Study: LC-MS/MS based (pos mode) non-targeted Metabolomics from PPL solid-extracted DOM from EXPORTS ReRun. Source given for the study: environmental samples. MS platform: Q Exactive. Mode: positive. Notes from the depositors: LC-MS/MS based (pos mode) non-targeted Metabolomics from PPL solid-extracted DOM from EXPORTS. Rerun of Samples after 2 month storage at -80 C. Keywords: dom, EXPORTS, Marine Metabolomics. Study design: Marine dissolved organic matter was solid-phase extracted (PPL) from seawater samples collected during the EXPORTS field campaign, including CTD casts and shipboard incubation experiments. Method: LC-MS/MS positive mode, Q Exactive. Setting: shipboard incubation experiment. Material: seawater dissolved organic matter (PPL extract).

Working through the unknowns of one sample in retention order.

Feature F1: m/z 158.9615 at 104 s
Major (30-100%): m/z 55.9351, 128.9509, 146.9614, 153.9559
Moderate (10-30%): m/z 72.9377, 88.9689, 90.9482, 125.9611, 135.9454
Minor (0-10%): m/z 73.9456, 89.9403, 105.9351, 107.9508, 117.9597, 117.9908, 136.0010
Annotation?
Likely inorganic or metal-containing ion. Confidence 0.80.

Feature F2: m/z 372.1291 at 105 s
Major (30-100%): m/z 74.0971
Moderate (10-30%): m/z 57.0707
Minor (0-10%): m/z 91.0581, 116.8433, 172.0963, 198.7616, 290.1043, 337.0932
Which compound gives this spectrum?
Ion C16H22NO9+, likely [M+H]+ of C16H21NO9; structure open. A better scan would help confirm this. Confidence 0.77.
Peak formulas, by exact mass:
  337.0932 = C16H17O8+ (H2O + NH3 lost)
  172.0963 = C8H14NO3+
  74.0971 = C4H12N+
  57.0707 = C4H9+

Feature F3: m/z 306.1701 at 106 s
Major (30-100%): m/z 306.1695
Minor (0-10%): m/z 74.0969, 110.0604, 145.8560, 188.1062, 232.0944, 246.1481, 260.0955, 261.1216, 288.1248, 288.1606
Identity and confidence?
Tentatively Lunacridine, COc1c(CC(O)C(C)C)c(=O)n(C)c2c(OC)cccc12 (C17H23NO4, [M+H]+).

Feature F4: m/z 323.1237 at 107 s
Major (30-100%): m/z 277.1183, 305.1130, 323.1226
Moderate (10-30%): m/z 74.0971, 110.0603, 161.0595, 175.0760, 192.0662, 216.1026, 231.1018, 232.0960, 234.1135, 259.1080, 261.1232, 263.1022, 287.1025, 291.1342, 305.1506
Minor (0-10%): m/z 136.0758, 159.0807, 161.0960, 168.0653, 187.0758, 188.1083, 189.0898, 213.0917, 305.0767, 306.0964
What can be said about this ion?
Losses from the precursor: H2O to 305.1130, 2 H2O to 287.1025, CH2O2 to 277.1183, C2H4O2 to 263.1022. Ranked ion formulas (unconfirmed): C15H19N2O6+ 0.90. If right, neutral C15H18N2O6, [M+H]+. Under C15H19N2O6+: assigned ions: 305.1130 C15H17N2O5+, 287.1025 C15H15N2O4+, 277.1183 C14H17N2O4+, 261.1232 C14H17N2O3+, 259.1080 C14H15N2O3+, 234.1135 C13H16NO3+, 231.1018 C14H15O3+, 216.1026 C13H14NO2+, 213.0917 C14H13O2+, 192.0662 C10H10NO3+, 188.1083 C12H14NO+, 187.0758 C12H11O2+, 175.0760 C11H11O2+, 168.0653 C8H10NO3+, 161.0960 C11H13O+, 161.0595 C10H9O2+, 159.0807 C11H11O+, 136.0758 C8H10NO+, 110.0603 C6H8NO+, 74.0971 C4H12N+. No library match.

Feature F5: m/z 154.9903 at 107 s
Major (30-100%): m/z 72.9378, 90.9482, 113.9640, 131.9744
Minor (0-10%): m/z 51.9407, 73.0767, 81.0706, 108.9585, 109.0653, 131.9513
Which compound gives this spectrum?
Likely inorganic or metal-containing ion. Confidence 0.80.

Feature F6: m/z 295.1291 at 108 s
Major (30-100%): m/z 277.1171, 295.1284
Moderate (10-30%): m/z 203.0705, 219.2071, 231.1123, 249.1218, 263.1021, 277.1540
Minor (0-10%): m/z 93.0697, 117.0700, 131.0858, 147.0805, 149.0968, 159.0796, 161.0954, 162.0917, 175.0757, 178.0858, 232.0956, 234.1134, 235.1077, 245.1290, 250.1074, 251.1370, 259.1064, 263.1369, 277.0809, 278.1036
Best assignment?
Tentative composition C14H19N2O5+.

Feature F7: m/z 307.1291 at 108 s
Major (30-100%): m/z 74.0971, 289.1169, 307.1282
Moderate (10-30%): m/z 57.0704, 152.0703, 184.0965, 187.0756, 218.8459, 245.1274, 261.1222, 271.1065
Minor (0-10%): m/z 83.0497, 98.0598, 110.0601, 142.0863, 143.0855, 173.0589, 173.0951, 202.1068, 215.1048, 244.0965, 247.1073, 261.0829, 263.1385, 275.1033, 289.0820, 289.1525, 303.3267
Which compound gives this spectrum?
The ion is C15H19N2O5+. A better scan would help confirm this.

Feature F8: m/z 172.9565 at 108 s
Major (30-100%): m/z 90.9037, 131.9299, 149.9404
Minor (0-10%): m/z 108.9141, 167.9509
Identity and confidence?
Likely inorganic or metal-containing ion. Confidence 0.80.

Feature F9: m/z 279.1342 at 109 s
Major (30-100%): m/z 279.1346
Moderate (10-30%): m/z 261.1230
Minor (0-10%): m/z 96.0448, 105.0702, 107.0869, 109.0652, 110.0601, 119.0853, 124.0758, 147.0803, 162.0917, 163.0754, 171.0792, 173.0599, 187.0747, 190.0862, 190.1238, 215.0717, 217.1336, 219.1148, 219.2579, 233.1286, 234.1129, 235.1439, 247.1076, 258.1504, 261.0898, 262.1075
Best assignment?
Ion C14H19N2O4+, likely [M+H]+ of C14H18N2O4; structure open.

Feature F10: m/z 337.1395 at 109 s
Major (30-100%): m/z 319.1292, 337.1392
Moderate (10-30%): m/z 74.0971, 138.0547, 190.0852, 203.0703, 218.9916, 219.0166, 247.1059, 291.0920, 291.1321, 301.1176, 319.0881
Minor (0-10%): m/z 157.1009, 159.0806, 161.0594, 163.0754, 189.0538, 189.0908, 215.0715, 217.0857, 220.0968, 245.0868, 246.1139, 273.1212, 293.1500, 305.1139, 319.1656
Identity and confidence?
Ion C16H21N2O6+, likely [M+H]+ of C16H20N2O6; structure open. Confidence 0.82.
Peak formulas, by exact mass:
  337.1392 = precursor
  319.1292 = C16H19N2O5+ (H2O lost)
  305.1139 = C15H17N2O5+ (CH4O lost)
  293.1500 = C15H21N2O4+ (CO2 lost)
  273.1212 = C12H19NO6+•
  246.1139 = C14H16NO3+ (C2H5NO3 lost)
  220.0968 = C12H14NO3+
  217.0857 = C13H13O3+
  215.0715 = C13H11O3+
  203.0703 = C12H11O3+
  189.0908 = C12H13O2+
  163.0754 = C10H11O2+
  161.0594 = C10H9O2+
  159.0806 = C11H11O+
  157.1009 = C12H13+
  138.0547 = C7H8NO2+
  74.0971 = C4H12N+

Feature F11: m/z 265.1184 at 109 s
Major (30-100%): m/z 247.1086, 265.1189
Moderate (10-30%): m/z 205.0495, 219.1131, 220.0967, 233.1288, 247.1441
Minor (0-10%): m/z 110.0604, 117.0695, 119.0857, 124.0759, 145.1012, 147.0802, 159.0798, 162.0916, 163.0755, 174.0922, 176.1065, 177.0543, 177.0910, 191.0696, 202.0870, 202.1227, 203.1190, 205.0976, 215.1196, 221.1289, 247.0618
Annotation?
Ion C13H17N2O4+, likely [M+H]+ of C13H16N2O4; structure open. Confidence 0.85.
Candidates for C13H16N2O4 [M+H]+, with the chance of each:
  Phenylacetylglutamine, NC(=O)CCC(NC(=O)Cc1ccccc1)C(=O)O 0.16
  other 0.84
Peak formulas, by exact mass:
  265.1189 = precursor
  247.1086 = C13H15N2O3+ (H2O lost)
  221.1289 = C12H17N2O2+ (CO2 lost)
  220.0967 = C12H14NO3+ (CH3NO lost)
  219.1131 = C12H15N2O2+ (CH2O2 lost)
  205.0976 = C11H13N2O2+ (C2H4O2 lost)
  205.0495 = C11H9O4+ (C2H8N2 lost)
  203.1190 = C12H15N2O+ (CH2O3 lost)
  202.0870 = C12H12NO2+ (CH5NO2 lost)
  177.0910 = C11H13O2+ (C2H4N2O2 lost)
  177.0543 = C10H9O3+ (C3H8N2O lost)
  176.1065 = C11H14NO+ (C2H3NO3 lost)
  174.0922 = C11H12NO+ (C2H5NO3 lost)
  163.0755 = C10H11O2+
  162.0916 = C10H12NO+
  147.0802 = C10H11O+
  145.1012 = C11H13+
  124.0759 = C7H10NO+
  119.0857 = C9H11+
  117.0695 = C9H9+
  110.0604 = C6H8NO+

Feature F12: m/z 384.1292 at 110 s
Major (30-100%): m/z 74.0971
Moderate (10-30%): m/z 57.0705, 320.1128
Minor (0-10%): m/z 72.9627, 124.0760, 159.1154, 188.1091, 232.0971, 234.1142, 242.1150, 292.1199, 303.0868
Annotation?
The ion is C17H22NO9+. A better scan would help confirm this. Confidence 0.90.
Peak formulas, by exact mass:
  320.1128 = C16H18NO6+ (CH2O2 + H2O lost)
  303.0868 = C16H15O6+ (CH7NO3 lost)
  232.0971 = C13H14NO3+
  124.0760 = C7H10NO+
  74.0971 = C4H12N+
  57.0705 = C4H9+

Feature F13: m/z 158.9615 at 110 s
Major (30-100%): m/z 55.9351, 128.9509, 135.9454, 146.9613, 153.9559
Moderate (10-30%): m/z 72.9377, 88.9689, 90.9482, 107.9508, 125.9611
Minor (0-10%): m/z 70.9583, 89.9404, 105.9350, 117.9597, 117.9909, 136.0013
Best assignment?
Likely inorganic or metal-containing ion. Confidence 0.80.

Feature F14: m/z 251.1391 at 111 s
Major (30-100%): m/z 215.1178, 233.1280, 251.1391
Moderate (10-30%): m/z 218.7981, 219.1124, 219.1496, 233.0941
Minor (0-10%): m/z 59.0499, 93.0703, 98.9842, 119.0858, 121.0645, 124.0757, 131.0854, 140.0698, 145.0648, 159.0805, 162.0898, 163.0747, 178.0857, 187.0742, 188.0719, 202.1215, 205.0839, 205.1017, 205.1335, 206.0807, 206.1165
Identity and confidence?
The ion is C13H19N2O3+.

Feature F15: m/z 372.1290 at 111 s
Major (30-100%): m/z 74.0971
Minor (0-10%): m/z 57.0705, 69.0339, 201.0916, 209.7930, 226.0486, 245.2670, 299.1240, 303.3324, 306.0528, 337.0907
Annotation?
Ion C16H22NO9+, likely [M+H]+ of C16H21NO9; structure open. A better scan would help confirm this. Confidence 0.78.
Peak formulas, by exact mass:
  201.0916 = C13H13O2+
  74.0971 = C4H12N+
  69.0339 = C4H5O+
  57.0705 = C4H9+

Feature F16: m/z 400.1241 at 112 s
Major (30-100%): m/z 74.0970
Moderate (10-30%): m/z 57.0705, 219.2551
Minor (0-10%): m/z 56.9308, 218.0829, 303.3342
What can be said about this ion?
Fragments with one fitting formula: 74.0970 C4H12N+, 57.0705 C4H9+. Ranked ion formulas (unconfirmed): C17H22NO10+ 0.55; C14H24N3NaO7P+ 0.34. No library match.

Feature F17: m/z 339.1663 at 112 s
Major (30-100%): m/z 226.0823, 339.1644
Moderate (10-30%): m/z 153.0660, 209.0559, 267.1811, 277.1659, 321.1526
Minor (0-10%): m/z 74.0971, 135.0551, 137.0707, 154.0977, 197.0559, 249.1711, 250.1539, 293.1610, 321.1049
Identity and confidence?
Ranked ion formulas (unconfirmed): C15H23N4O5+ 0.90. If right, neutral C15H22N4O5, [M+H]+. Under C15H23N4O5+: peaks explained: 293.1610 C14H21N4O3+, 277.1659 C14H21N4O2+, 249.1711 C13H21N4O+, 226.0823 C9H12N3O4+, 209.0559 C9H9N2O4+, 197.0559 C8H9N2O4+, 154.0977 C7H12N3O+, 153.0660 C7H9N2O2+, 137.0707 C7H9N2O+, 135.0551 C7H7N2O+, 74.0971 C4H12N+. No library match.

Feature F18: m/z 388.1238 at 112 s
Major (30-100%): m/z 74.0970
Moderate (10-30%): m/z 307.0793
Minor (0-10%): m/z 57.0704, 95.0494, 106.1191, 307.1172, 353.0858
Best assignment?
Tentative composition C16H22NO10+. This ion alone may not settle the call. Confidence 0.85.
Peak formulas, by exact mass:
  95.0494 = C6H7O+
  74.0970 = C4H12N+
  57.0704 = C4H9+

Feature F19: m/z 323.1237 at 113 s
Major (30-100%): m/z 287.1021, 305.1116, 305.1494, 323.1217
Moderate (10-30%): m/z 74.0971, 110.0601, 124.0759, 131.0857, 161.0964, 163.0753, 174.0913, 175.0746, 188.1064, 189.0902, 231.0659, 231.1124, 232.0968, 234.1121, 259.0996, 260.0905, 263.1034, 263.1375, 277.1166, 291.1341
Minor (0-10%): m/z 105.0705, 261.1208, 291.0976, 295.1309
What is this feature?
Losses from the precursor: CH4O to 291.0976, C2H4O2 to 263.1034. Fragments with one fitting formula: 174.0913 C11H12NO+, 131.0857 C10H11+, 124.0759 C7H10NO+, 110.0601 C6H8NO+, 105.0705 C8H9+. No confident formula. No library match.
